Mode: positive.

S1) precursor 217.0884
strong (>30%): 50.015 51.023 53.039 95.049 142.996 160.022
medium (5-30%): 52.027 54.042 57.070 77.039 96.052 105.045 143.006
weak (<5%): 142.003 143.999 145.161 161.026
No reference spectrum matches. Formula candidates: C10H17O3S+ 0.16. By mass alone: 95.049 C6H7O+, 57.070 C4H9+, 53.039 C4H5+, 51.023 C4H3+. Eluted at 3.4 min.

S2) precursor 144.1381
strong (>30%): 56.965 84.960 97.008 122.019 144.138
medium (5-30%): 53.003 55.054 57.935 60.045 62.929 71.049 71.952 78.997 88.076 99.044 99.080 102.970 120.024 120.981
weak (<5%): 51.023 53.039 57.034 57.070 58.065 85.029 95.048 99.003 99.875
Tentative composition C8H18NO+. The call may need more than this one scan. Some main peaks are unassigned, so the spectrum may be mixed. Eluted at 3.4 min.

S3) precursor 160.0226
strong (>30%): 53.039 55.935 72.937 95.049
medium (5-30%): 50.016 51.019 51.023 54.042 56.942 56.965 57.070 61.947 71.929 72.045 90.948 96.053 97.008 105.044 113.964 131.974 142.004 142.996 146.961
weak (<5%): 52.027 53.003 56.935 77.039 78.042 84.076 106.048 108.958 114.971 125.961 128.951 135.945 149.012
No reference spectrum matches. Formula: undetermined. Neutral losses: NH3 to 142.996. By mass alone: 105.044 C6H5N2+, 72.045 C3H6NO+. Eluted at 3.4 min.

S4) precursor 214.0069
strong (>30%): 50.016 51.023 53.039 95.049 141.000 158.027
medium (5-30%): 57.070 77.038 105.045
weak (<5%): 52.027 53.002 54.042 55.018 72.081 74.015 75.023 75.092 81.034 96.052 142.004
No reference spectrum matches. Formula: undetermined. Eluted at 3.3 min.

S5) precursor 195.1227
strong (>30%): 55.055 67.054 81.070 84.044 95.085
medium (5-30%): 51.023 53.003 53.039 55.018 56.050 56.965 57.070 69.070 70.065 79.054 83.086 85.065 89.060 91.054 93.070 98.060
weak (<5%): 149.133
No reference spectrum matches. Formula: undetermined. By mass alone: 98.060 C5H8NO+, 89.060 C4H9O2+, 84.044 C4H6NO+, 70.065 C4H8N+, 57.070 C4H9+, 56.050 C3H6N+. Possible markers: 84.044 (glutamate or glutamine fragment), 70.065 (proline immonium). Eluted at 3.4 min.

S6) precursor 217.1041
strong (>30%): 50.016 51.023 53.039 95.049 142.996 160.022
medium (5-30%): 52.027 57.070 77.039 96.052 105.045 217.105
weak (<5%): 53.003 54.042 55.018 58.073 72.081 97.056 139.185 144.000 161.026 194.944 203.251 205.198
Tentative composition C8H18NaO5+. This ion alone may not settle the call. Estimated probability 0.74. Eluted at 3.3 min.
Peaks: 217.105 = C8H18NaO5+ precursor | 95.049 = C6H7O+ (C2H11NaO4 lost) | 77.039 = C6H5+ (C2H13NaO5 lost) | 57.070 = C4H9+ (C4H9NaO5 lost) | 53.039 = C4H5+ (C4H13NaO5 lost) | 51.023 = C4H3+ (C4H15NaO5 lost) | 50.016 = C4H2+•

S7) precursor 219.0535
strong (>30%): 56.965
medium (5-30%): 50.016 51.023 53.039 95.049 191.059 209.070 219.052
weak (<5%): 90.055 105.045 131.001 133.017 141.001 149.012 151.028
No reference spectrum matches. Formula: undetermined. Neutral losses: CO to 191.059. By mass alone: 95.049 C6H7O+, 53.039 C4H5+, 51.023 C4H3+. Eluted at 3.4 min.

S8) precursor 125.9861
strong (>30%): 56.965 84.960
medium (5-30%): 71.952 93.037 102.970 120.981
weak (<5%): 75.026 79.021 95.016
Likely inorganic or metal-containing ion. Estimated probability 0.80. Eluted at 3.3 min.

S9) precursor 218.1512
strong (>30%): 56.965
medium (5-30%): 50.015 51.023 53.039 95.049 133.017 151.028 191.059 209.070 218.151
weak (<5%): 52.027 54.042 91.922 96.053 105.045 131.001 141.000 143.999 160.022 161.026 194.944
Composition C12H21NNaO+; not identified further. This ion alone may not settle the call. Some main peaks are unassigned, so the spectrum may be mixed. Eluted at 3.4 min.

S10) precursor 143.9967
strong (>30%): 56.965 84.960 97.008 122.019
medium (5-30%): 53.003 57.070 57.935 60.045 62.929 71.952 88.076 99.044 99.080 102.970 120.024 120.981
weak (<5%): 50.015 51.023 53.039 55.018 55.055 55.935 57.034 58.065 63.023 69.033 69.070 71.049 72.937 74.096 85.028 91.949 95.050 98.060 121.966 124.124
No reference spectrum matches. Formula: undetermined. Eluted at 3.3 min.

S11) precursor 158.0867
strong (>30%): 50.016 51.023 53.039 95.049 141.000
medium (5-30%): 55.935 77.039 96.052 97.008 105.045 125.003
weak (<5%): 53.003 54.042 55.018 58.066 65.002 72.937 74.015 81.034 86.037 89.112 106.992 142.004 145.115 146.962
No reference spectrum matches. Formula: undetermined. Eluted at 3.4 min.

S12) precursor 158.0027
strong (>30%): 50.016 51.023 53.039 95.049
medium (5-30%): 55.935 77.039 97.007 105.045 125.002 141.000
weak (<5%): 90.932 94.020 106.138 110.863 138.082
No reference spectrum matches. Formula: undetermined. By mass alone: 51.023 C4H3+. Eluted at 3.4 min.

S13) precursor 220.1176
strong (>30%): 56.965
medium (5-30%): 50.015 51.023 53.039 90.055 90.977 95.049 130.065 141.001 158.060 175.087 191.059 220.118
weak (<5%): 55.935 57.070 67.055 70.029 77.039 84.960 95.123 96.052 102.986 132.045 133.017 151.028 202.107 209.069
Composition C9H18NO5+; not identified further. Some main peaks are unassigned, so the spectrum may be mixed. Eluted at 3.4 min.

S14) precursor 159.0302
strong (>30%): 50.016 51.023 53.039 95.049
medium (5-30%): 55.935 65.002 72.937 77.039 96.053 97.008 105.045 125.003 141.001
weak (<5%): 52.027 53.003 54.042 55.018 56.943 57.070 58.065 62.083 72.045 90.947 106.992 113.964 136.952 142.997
Composition C6H8NO2S+; not identified further. The selected precursor is its M+1 isotope peak. Estimated probability 0.98. Eluted at 3.4 min.

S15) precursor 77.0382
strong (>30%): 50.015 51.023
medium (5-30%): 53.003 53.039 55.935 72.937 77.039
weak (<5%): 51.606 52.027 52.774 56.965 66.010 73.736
[M+H-H2O]+ of C6H6O; best candidate, uncertain: Phenol, Oc1ccccc1. Estimated probability 0.68. Eluted at 3.4 min.
Ranked candidates for C6H6O [M+H-H2O]+: Phenol, Oc1ccccc1 0.68 | other 0.32
Peaks: 77.039 = C6H5+ precursor | 51.023 = C4H3+ (C2H2 lost) | 50.015 = C4H2+•

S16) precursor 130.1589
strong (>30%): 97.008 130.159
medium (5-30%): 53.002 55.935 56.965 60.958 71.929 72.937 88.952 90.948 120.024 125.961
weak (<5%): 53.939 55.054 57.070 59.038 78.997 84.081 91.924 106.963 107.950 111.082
Tentative composition C8H20N+. The call may need more than this one scan. Some main peaks are unassigned, so the spectrum may be mixed. Eluted at 3.3 min.

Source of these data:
Organism: Homo sapiens
Mass spectrometer: Q Exactive
Study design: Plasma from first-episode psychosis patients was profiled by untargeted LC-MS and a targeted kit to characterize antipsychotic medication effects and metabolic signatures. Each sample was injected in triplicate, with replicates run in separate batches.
Material: plasma
Clinical group: first episode psychosis
Dataset: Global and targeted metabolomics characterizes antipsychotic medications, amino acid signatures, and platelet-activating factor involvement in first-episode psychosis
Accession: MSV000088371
